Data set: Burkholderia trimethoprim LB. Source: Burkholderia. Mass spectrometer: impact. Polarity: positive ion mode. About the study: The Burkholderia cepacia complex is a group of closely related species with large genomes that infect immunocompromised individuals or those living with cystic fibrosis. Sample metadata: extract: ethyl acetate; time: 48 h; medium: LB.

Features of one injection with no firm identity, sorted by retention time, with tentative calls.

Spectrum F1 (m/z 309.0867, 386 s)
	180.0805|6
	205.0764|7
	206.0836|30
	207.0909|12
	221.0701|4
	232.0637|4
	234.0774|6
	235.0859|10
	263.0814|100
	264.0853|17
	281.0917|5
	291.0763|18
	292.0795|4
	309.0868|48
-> Likely Flazin, O=C(O)c1cc2c([nH]c3ccccc32)c(-c2ccc(CO)o2)n1 (C17H12N2O4, [M+H]+). Confidence 0.81.
Possible structures for C17H12N2O4 [M+H]+ (probability): Flazin, O=C(O)c1cc2c([nH]c3ccccc32)c(-c2ccc(CO)o2)n1 81% | not listed 19%
Fragment ions: m/z 309.0868 C17H13N2O4+ (precursor) | m/z 291.0763 C17H11N2O3+ loss of H2O | m/z 281.0917 C16H13N2O3+ loss of CO | m/z 263.0814 C16H11N2O2+ loss of CH2O2 | m/z 235.0859 C15H11N2O+ loss of C2H2O3 | m/z 207.0909 C14H11N2+ loss of C3H2O4 | m/z 206.0836 C14H10N2+• | m/z 205.0764 C14H9N2+ loss of C3H4O4 | m/z 180.0805 C13H10N+ loss of C4H3NO4

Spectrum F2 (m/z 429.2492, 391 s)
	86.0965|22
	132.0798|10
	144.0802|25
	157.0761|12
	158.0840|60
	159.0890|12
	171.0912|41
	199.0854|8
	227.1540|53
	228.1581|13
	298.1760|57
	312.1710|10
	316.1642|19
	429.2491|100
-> Ion C23H33N4O4+, likely [M+H]+ of C23H32N4O4; structure open. Confidence 0.84.
Fragment ions: m/z 429.2491 C23H33N4O4+ (precursor) | m/z 316.1642 C17H22N3O3+ loss of C6H11NO | m/z 312.1710 C18H22N3O2+ loss of C5H11NO2 | m/z 298.1760 C14H24N3O4+ loss of C9H9N | m/z 227.1540 C15H19N2+ | m/z 199.0854 C12H11N2O+ | m/z 171.0912 C11H11N2+ | m/z 158.0840 C10H10N2+• | m/z 157.0761 C10H9N2+ | m/z 144.0802 C10H10N+ | m/z 132.0798 C9H10N+ | m/z 86.0965 C5H12N+

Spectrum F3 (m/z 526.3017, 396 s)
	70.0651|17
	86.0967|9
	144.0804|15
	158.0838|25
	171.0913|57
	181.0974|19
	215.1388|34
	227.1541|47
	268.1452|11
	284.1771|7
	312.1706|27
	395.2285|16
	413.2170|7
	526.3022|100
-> Ion formula probably C28H40N5O5+. Confidence 0.66.
Possible structures for C28H39N5O5 [M+H]+ (probability): CC(C)CC1NC(C(=O)NCC(=O)N2CCCC2C(=O)NC(C(=O)O)C(C)C)Cc2c[nH]c3cccc1c23 (in silico) 11% | not listed 89%
Fragment ions: m/z 526.3022 C28H40N5O5+ (precursor) | m/z 413.2170 C22H29N4O4+ loss of C6H11NO | m/z 395.2285 C19H31N4O5+ loss of C9H9N | m/z 312.1706 C18H22N3O2+ | m/z 268.1452 C16H18N3O+ | m/z 227.1541 C15H19N2+ | m/z 215.1388 C10H19N2O3+ | m/z 181.0974 C9H13N2O2+ | m/z 171.0913 C11H11N2+ | m/z 158.0838 C10H10N2+• | m/z 144.0804 C10H10N+ | m/z 86.0967 C5H12N+ | m/z 70.0651 C4H8N+

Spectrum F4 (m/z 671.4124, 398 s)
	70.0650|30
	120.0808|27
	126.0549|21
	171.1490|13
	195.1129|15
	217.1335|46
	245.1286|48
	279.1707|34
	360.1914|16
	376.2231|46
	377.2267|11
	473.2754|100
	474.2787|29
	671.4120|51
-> Tentatively CC(C)CC(NC(=O)C(Cc1ccccc1)NC(=O)C1CCCN1C(=O)C1CCCN1C(=O)C(NC(=O)C(N)C(C)C)C(C)C)C(=O)O or a related isomer (C35H54N6O7, [M+H]+). Confidence 0.57.
Possible structures for C35H54N6O7 [M+H]+ (probability): CC(C)CC(NC(=O)C(Cc1ccccc1)NC(=O)C1CCCN1C(=O)C1CCCN1C(=O)C(NC(=O)C(N)C(C)C)C(C)C)C(=O)O 57% | CCC(C)C(NC(=O)C(Cc1ccccc1)NC(=O)C1CCCN1C(=O)C1CCCN1C(=O)C(NC(=O)C(N)C(C)C)C(C)C)C(=O)O (in silico) 5% | not listed 38%
Fragment ions: m/z 671.4120 C35H55N6O7+ (precursor) | m/z 473.2754 C25H37N4O5+ loss of C10H18N2O2 | m/z 376.2231 C20H30N3O4+ | m/z 360.1914 C19H26N3O4+ | m/z 279.1707 C15H23N2O3+ | m/z 245.1286 C14H17N2O2+ | m/z 217.1335 C13H17N2O+ | m/z 195.1129 C10H15N2O2+ | m/z 171.1490 C9H19N2O+ | m/z 126.0549 C6H8NO2+ | m/z 120.0808 C8H10N+ | m/z 70.0650 C4H8N+

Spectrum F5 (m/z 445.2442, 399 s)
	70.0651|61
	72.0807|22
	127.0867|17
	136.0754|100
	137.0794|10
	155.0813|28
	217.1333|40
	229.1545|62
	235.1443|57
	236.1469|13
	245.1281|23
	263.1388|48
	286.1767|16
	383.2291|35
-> By mass alone: 127.0867 C6H11N2O+, 72.0807 C4H10N+, 70.0651 C4H8N+. Possible markers: 70.0651 (proline immonium). Candidate ion formulas, none certain: C23H33N4O5+ (score 0.21, explains 94%).

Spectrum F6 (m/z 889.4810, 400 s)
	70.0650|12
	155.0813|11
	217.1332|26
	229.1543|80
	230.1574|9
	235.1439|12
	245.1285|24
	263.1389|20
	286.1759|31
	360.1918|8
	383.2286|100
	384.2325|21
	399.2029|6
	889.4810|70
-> Tentatively CCC(C)C(NC(=O)C1CCCN1C(=O)CNC(=O)C1CCCN1C(=O)C(Cc1ccccc1)NC(=O)C1CCCN1C(=O)C(Cc1ccc(O)cc1)NC(=O)C(N)C(C)C)C(=O)O or a related isomer (C46H64N8O10, [M+H]+). Confidence 0.51.
Possible structures for C46H64N8O10 [M+H]+ (probability): CCC(C)C(NC(=O)C1CCCN1C(=O)CNC(=O)C1CCCN1C(=O)C(Cc1ccccc1)NC(=O)C1CCCN1C(=O)C(Cc1ccc(O)cc1)NC(=O)C(N)C(C)C)C(=O)O 38% | not listed 62%
Fragment ions: m/z 889.4810 C46H65N8O10+ (precursor) | m/z 263.1389 C14H19N2O3+ | m/z 245.1285 C14H17N2O2+ | m/z 235.1439 C13H19N2O2+ | m/z 229.1543 C11H21N2O3+ | m/z 217.1332 C13H17N2O+ | m/z 155.0813 C7H11N2O2+ | m/z 70.0650 C4H8N+

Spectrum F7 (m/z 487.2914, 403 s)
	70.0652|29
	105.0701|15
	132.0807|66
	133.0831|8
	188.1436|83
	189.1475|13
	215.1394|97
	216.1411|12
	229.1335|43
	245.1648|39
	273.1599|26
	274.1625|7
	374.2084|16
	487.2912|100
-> Ion C26H39N4O5+, likely [M+H]+ of C26H38N4O5; structure open. Confidence 0.77.
Fragment ions: m/z 487.2912 C26H39N4O5+ (precursor) | m/z 374.2084 C20H28N3O4+ loss of C6H11NO | m/z 273.1599 C16H21N2O2+ | m/z 245.1648 C15H21N2O+ | m/z 229.1335 C14H17N2O+ | m/z 215.1394 C10H19N2O3+ | m/z 188.1436 C13H18N+ | m/z 132.0807 C9H10N+ | m/z 105.0701 C8H9+ | m/z 70.0652 C4H8N+

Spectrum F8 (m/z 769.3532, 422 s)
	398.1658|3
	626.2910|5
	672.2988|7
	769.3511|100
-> Ion formula probably C39H50N6NaO9+. Confidence 0.59.

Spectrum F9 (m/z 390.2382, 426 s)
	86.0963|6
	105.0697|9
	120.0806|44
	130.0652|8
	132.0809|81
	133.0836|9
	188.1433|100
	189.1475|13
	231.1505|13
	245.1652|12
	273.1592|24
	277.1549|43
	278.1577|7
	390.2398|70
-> Ion formula probably C21H32N3O4+. Confidence 0.78.
Fragment ions: m/z 390.2398 C21H32N3O4+ (precursor) | m/z 277.1549 C15H21N2O3+ loss of C6H11NO | m/z 273.1592 C16H21N2O2+ loss of C5H11NO2 | m/z 245.1652 C15H21N2O+ loss of C6H11NO3 | m/z 188.1433 C13H18N+ | m/z 132.0809 C9H10N+ | m/z 130.0652 C9H8N+ | m/z 120.0806 C8H10N+ | m/z 105.0697 C8H9+ | m/z 86.0963 C5H12N+

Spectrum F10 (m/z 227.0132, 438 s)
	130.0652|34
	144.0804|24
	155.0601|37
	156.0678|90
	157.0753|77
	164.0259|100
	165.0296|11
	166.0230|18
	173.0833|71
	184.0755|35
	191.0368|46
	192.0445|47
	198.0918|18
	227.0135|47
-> Precursor loses HCl to 191.0368. Candidate ion formulas, none certain: C10H9Cl2N2+ (score 0.95, explains 49%). Top candidate: [M+H]+ of C10H8Cl2N2. If C10H9Cl2N2+: main product ions: 191.0368 C10H8ClN2+, 164.0259 C9H7ClN+, 157.0753 C10H9N2+, 130.0652 C9H8N+.

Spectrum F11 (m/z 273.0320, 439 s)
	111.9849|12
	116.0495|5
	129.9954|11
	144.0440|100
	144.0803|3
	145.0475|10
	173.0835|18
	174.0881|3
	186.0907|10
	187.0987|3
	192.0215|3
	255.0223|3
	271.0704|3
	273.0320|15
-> Likely Indolokine A5, O=C(O)c1csc(C(=O)c2c[nH]c3ccccc23)n1 (C13H8N2O3S, [M+H]+). Confidence 0.73.
Possible structures for C13H8N2O3S [M+H]+ (probability): Indolokine A5, O=C(O)c1csc(C(=O)c2c[nH]c3ccccc23)n1 73% | 1H-indole-3-carbonyl 1,3-thiazole-4-carboxylate, O=C(OC(=O)c1c[nH]c2ccccc12)c1cscn1 3% | not listed 24%
Fragment ions: m/z 273.0320 C13H9N2O3S+ (precursor) | m/z 144.0440 C9H6NO+ from *C(=O)c1c[nH]c2ccccc12 | m/z 129.9954 C4H4NO2S+ from *c1nc(C(=O)O)cs1 | m/z 116.0495 C8H6N+ from *c1c[nH]c2ccccc12 | m/z 111.9849 C4H2NOS+ loss of C9H7NO2

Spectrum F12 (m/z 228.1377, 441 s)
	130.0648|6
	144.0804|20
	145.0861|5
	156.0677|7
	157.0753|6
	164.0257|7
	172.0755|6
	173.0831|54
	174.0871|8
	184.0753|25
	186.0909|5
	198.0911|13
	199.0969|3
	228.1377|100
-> Precursor loses C4H8 to 172.0755. Candidate ion formulas, none certain: C15H18NO+ (score 0.86, explains 57%). Top candidate: [M+H]+ of C15H17NO. If C15H18NO+: fragment formulas: 198.0911 C13H12NO+, 186.0909 C12H12NO+, 184.0753 C12H10NO+, 172.0755 C11H10NO+, 144.0804 C10H10N+, 130.0648 C9H8N+.

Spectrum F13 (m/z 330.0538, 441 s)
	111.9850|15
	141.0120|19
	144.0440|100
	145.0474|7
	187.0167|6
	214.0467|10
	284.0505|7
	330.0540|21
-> Likely Indolokine A3, O=C(O)CNC(=O)c1csc(C(=O)c2c[nH]c3ccccc23)n1 (C15H11N3O4S, [M+H]+). Confidence 0.79.
Possible structures for C15H11N3O4S [M+H]+ (probability): Indolokine A3, O=C(O)CNC(=O)c1csc(C(=O)c2c[nH]c3ccccc23)n1 79% | not listed 21%
Fragment ions: m/z 330.0540 C15H12N3O4S+ (precursor) | m/z 144.0440 C9H6NO+ from *C(=O)c1c[nH]c2ccccc12 | m/z 141.0120 C5H5N2OS+ loss of C10H7NO3 | m/z 111.9850 C4H2NOS+

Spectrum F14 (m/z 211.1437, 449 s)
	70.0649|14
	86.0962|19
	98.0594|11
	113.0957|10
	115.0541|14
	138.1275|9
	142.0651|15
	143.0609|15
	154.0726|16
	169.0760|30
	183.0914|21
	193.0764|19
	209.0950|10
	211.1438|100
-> Composition C11H19N2O2+; not identified further.

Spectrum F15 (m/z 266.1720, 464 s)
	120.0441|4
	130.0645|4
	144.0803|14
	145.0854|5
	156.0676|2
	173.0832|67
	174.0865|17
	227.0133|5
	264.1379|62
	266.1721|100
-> Composition C13H25NNaO3+; not identified further. Another ion of the same compound would help confirm this.

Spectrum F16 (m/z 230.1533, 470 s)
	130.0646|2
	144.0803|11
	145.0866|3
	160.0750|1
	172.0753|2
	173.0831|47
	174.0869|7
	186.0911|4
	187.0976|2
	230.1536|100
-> [M+H]+ of C15H19NO; best candidate, uncertain: 3-Methyl-2-pentyl-1H-quinolin-4-one, CCCCCc1[nH]c2ccccc2c(=O)c1C. Confidence 0.62.
Possible structures for C15H19NO [M+H]+ (probability): 3-Methyl-2-pentyl-1H-quinolin-4-one, CCCCCc1[nH]c2ccccc2c(=O)c1C 62% | 1-Methyl-2-pentyl-4(1H)-quinolinone, CCCCCc1cc(=O)c2ccccc2n1C 4% | 2-methyl-3-pentyl-1H-quinolin-4-one, CCCCCc1c(C)[nH]c2ccccc2c1=O 4% | not listed 30%
Fragment ions: m/z 230.1536 C15H20NO+ (precursor) | m/z 186.0911 C12H12NO+ loss of C3H8 | m/z 173.0831 C11H11NO+• | m/z 172.0753 C11H10NO+ loss of C4H10 | m/z 144.0803 C10H10N+ loss of C5H10O | m/z 130.0646 C9H8N+ loss of C6H12O

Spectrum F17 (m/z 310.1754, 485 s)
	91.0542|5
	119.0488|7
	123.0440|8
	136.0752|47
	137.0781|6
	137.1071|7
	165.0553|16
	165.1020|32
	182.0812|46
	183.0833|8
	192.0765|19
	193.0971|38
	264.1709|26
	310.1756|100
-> Ion C15H24N3O4+, likely [M+H]+ of C15H23N3O4; structure open. A better scan would help confirm this. Confidence 0.90.
Fragment ions: m/z 310.1756 C15H24N3O4+ (precursor) | m/z 264.1709 C14H22N3O2+ loss of CH2O2 | m/z 193.0971 C10H13N2O2+ loss of C5H11NO2 | m/z 192.0765 C9H10N3O2+ loss of C6H14O2 | m/z 182.0812 C9H12NO3+ loss of C6H12N2O | m/z 165.1020 C9H13N2O+ loss of C6H11NO3 | m/z 165.0553 C9H9O3+ loss of C6H15N3O | m/z 137.1071 C8H13N2+ loss of C7H11NO4 | m/z 136.0752 C8H10NO+ loss of C7H14N2O3 | m/z 123.0440 C7H7O2+ loss of C8H17N3O2 | m/z 119.0488 C8H7O+ loss of C7H17N3O3 | m/z 91.0542 C7H7+

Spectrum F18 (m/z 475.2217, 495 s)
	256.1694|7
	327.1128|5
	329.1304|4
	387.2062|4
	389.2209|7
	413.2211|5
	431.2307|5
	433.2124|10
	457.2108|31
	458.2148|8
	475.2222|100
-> Ion formula probably C28H31N2O5+. Confidence 0.51.
Fragment ions: m/z 475.2222 C28H31N2O5+ (precursor) | m/z 457.2108 C28H29N2O4+ loss of H2O | m/z 433.2124 C26H29N2O4+ loss of C2H2O | m/z 431.2307 C27H31N2O3+ loss of CO2 | m/z 413.2211 C27H29N2O2+ loss of CH2O3 | m/z 389.2209 C25H29N2O2+ loss of C3H2O3 | m/z 387.2062 C25H27N2O2+ loss of C3H4O3 | m/z 329.1304 C26H17+ loss of C2H14N2O5 | m/z 327.1128 C21H15N2O2+ loss of C7H16O3 | m/z 256.1694 C17H22NO+

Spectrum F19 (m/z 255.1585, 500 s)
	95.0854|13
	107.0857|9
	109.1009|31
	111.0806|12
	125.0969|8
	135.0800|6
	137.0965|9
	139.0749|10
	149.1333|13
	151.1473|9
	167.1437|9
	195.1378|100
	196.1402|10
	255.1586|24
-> Ion C14H23O4+, likely [M+H]+ of C14H22O4; structure open. Confidence 0.89.
Fragment ions: m/z 255.1586 C14H23O4+ (precursor) | m/z 195.1378 C12H19O2+ loss of C2H4O2 | m/z 167.1437 C11H19O+ loss of C3H4O3 | m/z 151.1473 C11H19+ loss of C3H4O4 | m/z 149.1333 C11H17+ loss of C3H6O4 | m/z 139.0749 C8H11O2+ loss of C6H12O2 | m/z 137.0965 C9H13O+ loss of C5H10O3 | m/z 135.0800 C9H11O+ loss of C5H12O3 | m/z 125.0969 C8H13O+ loss of C6H10O3 | m/z 111.0806 C7H11O+ loss of C7H12O3 | m/z 109.1009 C8H13+ loss of C6H10O4 | m/z 107.0857 C8H11+ loss of C6H12O4 | m/z 95.0854 C7H11+ loss of C7H12O4

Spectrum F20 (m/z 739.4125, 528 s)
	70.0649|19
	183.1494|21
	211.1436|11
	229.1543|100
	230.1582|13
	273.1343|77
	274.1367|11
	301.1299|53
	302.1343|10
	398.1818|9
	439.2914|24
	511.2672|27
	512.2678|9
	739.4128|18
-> Ion C37H55N8O8+, likely [M+H]+ of C37H54N8O8; structure open. Confidence 0.84.
Fragment ions: m/z 739.4128 C37H55N8O8+ (precursor) | m/z 301.1299 C15H17N4O3+ | m/z 229.1543 C11H21N2O3+ | m/z 211.1436 C11H19N2O2+ | m/z 183.1494 C10H19N2O+ | m/z 70.0649 C4H8N+

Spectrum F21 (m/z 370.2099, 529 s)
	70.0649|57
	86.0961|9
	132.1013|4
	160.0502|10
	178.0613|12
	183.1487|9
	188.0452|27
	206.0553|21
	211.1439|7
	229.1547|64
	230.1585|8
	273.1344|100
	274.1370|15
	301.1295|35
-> By mass alone: 86.0961 C5H12N+, 70.0649 C4H8N+. Possible markers: 70.0649 (proline immonium).

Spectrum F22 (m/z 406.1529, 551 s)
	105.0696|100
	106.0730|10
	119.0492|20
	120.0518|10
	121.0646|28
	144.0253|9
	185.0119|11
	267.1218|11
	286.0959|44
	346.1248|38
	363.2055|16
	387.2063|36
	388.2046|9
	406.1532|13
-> By mass alone: 105.0696 C8H9+.

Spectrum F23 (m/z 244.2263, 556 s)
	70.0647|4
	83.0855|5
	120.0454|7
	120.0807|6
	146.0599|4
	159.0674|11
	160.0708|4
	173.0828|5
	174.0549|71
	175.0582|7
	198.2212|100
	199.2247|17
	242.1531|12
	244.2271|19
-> Ion C14H30NO2+, likely [M+H]+ of C14H29NO2; structure open.

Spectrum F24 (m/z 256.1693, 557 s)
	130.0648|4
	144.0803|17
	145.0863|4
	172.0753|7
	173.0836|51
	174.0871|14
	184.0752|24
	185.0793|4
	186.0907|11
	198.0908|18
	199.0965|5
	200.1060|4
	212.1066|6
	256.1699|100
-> Candidate ion formulas, none certain: C17H22NO+ (score 0.93, explains 70%). Top candidate: [M+H]+ of C17H21NO. If C17H22NO+: assigned ions: 212.1066 C14H14NO+, 200.1060 C13H14NO+, 198.0908 C13H12NO+, 186.0907 C12H12NO+, 184.0752 C12H10NO+, 172.0753 C11H10NO+, 144.0803 C10H10N+, 130.0648 C9H8N+.

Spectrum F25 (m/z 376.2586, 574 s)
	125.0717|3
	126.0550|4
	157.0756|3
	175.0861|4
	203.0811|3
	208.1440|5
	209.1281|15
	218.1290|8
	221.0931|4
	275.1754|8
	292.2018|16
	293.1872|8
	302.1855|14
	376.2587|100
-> [M+H]+ of C21H33N3O3; best candidate, uncertain: CC(C)(C)C(=O)Nc1cc(NC(=O)C(C)(C)C)cc(NC(=O)C(C)(C)C)c1. Likely class: Benzene and substituted derivatives. Confidence 0.69.
Possible structures for C21H33N3O3 [M+H]+ (probability): CC(C)(C)C(=O)Nc1cc(NC(=O)C(C)(C)C)cc(NC(=O)C(C)(C)C)c1 69% | not listed 31%
Fragment ions: m/z 376.2587 C21H34N3O3+ (precursor) | m/z 302.1855 C17H24N3O2+ loss of C4H10O | m/z 293.1872 C16H25N2O3+ loss of C5H9N | m/z 292.2018 C16H26N3O2+ loss of C5H8O | m/z 275.1754 C16H23N2O2+ loss of C5H11NO | m/z 221.0931 C11H13N2O3+ loss of C10H21N | m/z 218.1290 C12H16N3O+ loss of C9H18O2 | m/z 209.1281 C11H17N2O2+ loss of C10H17NO | m/z 208.1440 C11H18N3O+ loss of C10H16O2 | m/z 203.0811 C11H11N2O2+ loss of C10H23NO | m/z 175.0861 C10H11N2O+ | m/z 157.0756 C10H9N2+ | m/z 126.0550 C6H8NO2+ | m/z 125.0717 C6H9N2O+

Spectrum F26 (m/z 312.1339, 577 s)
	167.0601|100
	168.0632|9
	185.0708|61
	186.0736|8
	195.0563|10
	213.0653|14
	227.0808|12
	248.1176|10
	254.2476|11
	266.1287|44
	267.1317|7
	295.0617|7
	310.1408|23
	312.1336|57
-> [M+H]+ of C17H17N3O3; best candidate, uncertain: CC(C)C(NC(=O)c1cc2c(cn1)[nH]c1ccccc12)C(=O)O. Confidence 0.56.
Possible structures for C17H17N3O3 [M+H]+ (probability): CC(C)C(NC(=O)c1cc2c(cn1)[nH]c1ccccc12)C(=O)O 56% | CC(C)C(NC(=O)c1nccc2c1[nH]c1ccccc12)C(=O)O (in silico) 5% | not listed 39%
Fragment ions: m/z 312.1336 C17H18N3O3+ (precursor) | m/z 266.1287 C16H16N3O+ loss of CH2O2 | m/z 248.1176 C16H14N3+ loss of CH2O2 + H2O | m/z 227.0808 C13H11N2O2+ loss of C4H7NO | m/z 213.0653 C12H9N2O2+ loss of C5H9NO | m/z 195.0563 C12H7N2O+ loss of C5H11NO2 | m/z 185.0708 C11H9N2O+ loss of C6H9NO2 | m/z 167.0601 C11H7N2+ loss of C6H11NO3

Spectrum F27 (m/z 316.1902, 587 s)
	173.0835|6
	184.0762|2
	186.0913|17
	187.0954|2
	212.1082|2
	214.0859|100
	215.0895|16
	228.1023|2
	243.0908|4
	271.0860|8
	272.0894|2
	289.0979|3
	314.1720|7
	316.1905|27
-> Ion C19H26NO3+, likely [M+H]+ of C19H25NO3; structure open. Confidence 0.77.
Fragment ions: m/z 316.1905 C19H26NO3+ (precursor) | m/z 214.0859 C13H12NO2+ loss of C6H14O | m/z 186.0913 C12H12NO+ loss of C7H14O2

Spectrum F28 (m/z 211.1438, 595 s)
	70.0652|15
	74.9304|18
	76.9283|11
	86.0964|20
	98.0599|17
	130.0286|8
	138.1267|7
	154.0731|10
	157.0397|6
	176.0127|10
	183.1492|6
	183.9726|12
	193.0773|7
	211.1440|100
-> Ion C11H19N2O2+, likely [M+H]+ of C11H18N2O2; structure open.

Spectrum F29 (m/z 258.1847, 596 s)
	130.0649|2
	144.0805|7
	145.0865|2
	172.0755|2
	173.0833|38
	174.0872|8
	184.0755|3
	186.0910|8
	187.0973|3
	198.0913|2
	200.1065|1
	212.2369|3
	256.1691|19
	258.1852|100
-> Likely HMHQ, CCCCCCCc1[nH]c2ccccc2c(=O)c1C (C17H23NO, [M+H]+). Confidence 0.82.
Possible structures for C17H23NO [M+H]+ (probability): HMHQ, CCCCCCCc1[nH]c2ccccc2c(=O)c1C 82% | not listed 18%
Fragment ions: m/z 258.1852 C17H24NO+ (precursor) | m/z 186.0910 C12H12NO+ from *CCc1[nH]c2ccccc2c(=O)c1C | m/z 173.0833 C11H11NO+• | m/z 172.0755 C11H10NO+ from *Cc1[nH]c2ccccc2c(=O)c1C | m/z 144.0805 C10H10N+ loss of C7H14O | m/z 130.0649 C9H8N+ loss of C8H16O
